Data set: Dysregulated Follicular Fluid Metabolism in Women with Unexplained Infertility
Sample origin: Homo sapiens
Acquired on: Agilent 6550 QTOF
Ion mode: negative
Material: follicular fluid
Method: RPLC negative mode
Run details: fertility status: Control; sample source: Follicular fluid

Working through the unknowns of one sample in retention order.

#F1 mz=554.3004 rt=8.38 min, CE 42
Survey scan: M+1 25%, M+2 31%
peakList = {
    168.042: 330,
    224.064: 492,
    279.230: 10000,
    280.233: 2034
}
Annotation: Tentatively the lipid LPC 18:2 (C26H50NO7P, [M+Cl]-). This scan alone may not settle the call.
Annotated peaks: 279.230 = C18H31O2-

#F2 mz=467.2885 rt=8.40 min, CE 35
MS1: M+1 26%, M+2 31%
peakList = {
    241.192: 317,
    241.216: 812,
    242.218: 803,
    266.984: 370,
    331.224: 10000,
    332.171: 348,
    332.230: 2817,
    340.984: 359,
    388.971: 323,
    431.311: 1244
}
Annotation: Best ion formula, uncertain: C27H44ClO4-. Another ion of the same compound would help confirm this.
Annotated peaks: 241.216 = C15H29O2-; 331.224 = C21H31O3-

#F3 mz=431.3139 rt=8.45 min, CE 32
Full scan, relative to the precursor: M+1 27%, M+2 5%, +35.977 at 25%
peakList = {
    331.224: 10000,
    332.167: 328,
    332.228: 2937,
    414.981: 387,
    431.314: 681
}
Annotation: Best ion formula, uncertain: C27H43O4-. This scan alone may not settle the call.
Annotated peaks: 331.224 = C21H31O3-; 431.314 = C27H43O4- precursor

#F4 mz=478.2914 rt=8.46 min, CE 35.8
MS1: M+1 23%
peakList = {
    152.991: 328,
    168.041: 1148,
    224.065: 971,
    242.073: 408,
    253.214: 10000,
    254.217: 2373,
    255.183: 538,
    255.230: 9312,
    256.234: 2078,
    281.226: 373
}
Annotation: Ion C23H45NO7P-, likely [M-H]- of C23H46NO7P; structure open.
Possible structures for C23H46NO7P [M-H]- (probability): CCCCCCC=CCCCCCCCC(=O)OCC(O)COP(=O)(O)OCCN(C)C (in silico): 0.10; other: 0.90
Annotated peaks: 168.041 = C4H11NO4P-; 253.214 = C16H29O2-; 255.230 = C16H31O2-

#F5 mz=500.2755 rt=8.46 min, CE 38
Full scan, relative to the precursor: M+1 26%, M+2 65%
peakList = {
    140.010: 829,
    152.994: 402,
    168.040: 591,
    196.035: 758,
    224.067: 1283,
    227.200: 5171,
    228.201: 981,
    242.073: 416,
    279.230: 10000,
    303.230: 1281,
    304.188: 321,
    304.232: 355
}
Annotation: Best ion formula, uncertain: C23H44NNaO7P-. Another ion of the same compound would help confirm this.
Annotated peaks: 196.035 = C3H12NNaO5P-; 227.200 = C14H27O2-; 279.230 = C18H31O2-

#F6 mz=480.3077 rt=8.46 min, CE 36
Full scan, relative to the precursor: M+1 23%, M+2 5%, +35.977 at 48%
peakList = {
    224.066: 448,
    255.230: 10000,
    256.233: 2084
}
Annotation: Ion C23H47NO7P-, likely [M-H]- of C23H48NO7P; structure open. This scan alone may not settle the call.
Possible structures for C23H48NO7P [M-H]- (probability): CCCCCCCCCCCCCCCC(=O)OCC(O)COP(=O)(O)OCCN(C)C: 0.18; CCCCCCCCCCCCCCCC(=O)OC(COCC)COP(=O)(O)OCCN: 0.04; other: 0.78
Annotated peaks: 255.230 = C16H31O2-

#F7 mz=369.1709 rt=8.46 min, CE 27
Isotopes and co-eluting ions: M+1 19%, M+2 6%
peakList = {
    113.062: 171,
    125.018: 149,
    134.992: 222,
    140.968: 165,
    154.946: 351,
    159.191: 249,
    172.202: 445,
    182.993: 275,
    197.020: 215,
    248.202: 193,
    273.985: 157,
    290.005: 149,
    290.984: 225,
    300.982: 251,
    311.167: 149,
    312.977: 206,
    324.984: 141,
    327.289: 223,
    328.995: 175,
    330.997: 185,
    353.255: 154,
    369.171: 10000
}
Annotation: Best ion formula, uncertain: C19H29O5S-. Another ion of the same compound would help confirm this.

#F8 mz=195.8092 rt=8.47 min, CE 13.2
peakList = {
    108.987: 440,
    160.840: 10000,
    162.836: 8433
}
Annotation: Likely inorganic or metal-containing ion.

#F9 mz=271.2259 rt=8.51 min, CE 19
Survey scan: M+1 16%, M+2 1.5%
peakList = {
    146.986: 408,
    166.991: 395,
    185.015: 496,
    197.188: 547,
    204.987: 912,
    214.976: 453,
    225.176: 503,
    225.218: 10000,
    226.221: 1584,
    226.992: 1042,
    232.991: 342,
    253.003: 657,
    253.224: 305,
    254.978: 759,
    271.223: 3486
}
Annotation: The ion is C16H31O3-.

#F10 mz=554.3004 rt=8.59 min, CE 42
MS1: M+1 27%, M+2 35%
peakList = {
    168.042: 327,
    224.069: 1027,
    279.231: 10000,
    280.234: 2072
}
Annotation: Unassigned.

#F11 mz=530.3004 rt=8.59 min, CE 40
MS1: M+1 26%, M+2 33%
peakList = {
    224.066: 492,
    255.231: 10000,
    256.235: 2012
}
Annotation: Probably LPC 16:0, C24H50NO7P, as [M+Cl]-. This scan alone may not settle the call.
Annotated peaks: 255.231 = C16H31O2-

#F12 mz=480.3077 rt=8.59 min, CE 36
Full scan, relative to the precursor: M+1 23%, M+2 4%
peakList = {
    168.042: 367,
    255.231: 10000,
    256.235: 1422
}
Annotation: Ion C23H47NO7P-, likely [M-H]- of C23H48NO7P; structure open. Likely class: Glycerophospholipids.
Possible structures for C23H48NO7P [M-H]- (probability): CCCCCCCCCCCCCCCC(=O)OCC(O)COP(=O)(O)OCCN(C)C: 0.30; other: 0.70
Annotated peaks: 255.231 = C16H31O2-

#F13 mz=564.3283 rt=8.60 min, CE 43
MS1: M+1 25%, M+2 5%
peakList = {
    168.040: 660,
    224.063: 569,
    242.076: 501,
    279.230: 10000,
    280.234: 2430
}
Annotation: Tentatively the lipid LPC 18:2 (C26H50NO7P, [M+HCOO]-).
Annotated peaks: 279.230 = C18H31O2-

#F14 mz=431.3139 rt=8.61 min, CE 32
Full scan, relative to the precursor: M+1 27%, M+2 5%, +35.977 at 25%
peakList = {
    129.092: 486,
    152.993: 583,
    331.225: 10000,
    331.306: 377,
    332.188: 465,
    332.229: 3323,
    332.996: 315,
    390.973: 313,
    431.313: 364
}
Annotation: Best ion formula, uncertain: C27H43O4-.
Annotated peaks: 331.225 = C21H31O3-; 431.313 = C27H43O4- precursor

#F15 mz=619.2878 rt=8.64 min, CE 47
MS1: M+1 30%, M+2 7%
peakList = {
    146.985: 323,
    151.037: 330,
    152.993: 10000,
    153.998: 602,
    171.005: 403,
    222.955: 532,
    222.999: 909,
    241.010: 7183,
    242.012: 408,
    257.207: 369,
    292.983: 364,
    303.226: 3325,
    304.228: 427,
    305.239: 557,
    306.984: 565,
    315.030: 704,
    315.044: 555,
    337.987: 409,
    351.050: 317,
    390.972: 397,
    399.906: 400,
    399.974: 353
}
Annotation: The ion is C29H48O12P-. This scan alone may not settle the call.

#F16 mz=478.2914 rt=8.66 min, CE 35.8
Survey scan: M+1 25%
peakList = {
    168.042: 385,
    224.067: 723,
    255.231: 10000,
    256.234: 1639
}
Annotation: Tentatively the lipid LPE 18:1 (C23H46NO7P, [M-H]-).
Annotated peaks: 224.067 = C7H15NO5P-; 255.231 = C16H31O2-

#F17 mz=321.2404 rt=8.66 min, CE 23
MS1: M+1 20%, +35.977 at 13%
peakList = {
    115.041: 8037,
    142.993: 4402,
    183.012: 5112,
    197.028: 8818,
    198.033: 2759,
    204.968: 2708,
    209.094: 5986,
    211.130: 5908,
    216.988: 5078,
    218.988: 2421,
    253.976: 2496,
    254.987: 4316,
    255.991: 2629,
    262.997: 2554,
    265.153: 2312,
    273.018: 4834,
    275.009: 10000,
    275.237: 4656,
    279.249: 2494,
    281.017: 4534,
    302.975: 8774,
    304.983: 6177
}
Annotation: Best ion formula, uncertain: C20H33O3-. Much of the strong signal is not assigned to this ion.

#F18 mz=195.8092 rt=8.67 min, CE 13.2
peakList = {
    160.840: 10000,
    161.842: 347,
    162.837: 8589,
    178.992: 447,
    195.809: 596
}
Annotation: Likely inorganic or metal-containing ion.

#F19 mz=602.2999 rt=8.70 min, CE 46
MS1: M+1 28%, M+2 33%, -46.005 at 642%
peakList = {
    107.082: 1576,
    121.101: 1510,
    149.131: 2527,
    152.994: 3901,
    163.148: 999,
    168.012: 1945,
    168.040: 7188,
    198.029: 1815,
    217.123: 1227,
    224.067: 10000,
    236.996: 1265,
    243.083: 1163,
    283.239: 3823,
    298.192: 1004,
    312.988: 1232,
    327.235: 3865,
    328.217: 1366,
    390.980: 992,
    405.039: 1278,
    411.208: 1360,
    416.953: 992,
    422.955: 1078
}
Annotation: Small ions: 168.040 C6H6N3O3-, 163.148 C12H19-, 121.101 C9H13-.

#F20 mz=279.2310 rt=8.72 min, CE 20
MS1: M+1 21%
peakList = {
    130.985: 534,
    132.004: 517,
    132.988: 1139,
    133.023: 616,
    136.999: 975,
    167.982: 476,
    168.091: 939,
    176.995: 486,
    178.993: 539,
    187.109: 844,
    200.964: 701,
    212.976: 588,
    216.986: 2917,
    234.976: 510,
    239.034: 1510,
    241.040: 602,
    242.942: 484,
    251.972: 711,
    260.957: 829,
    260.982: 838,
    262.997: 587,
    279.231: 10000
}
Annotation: Best ion formula, uncertain: C18H31O2-.

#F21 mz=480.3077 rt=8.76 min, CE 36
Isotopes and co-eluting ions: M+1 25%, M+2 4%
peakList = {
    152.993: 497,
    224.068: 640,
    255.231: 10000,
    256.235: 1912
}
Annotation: Ion C23H47NO7P-, likely [M-H]- of C23H48NO7P; structure open.
Possible structures for C23H48NO7P [M-H]- (probability): CCCCCCCCCCCCCCCC(=O)OCC(O)COP(=O)(O)OCCN(C)C: 0.30; other: 0.70
Annotated peaks: 224.068 = C7H15NO5P-; 255.231 = C16H31O2-

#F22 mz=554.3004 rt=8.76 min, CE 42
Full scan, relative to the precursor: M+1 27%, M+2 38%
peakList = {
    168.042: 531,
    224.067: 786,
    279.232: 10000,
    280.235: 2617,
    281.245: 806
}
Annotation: Unassigned.
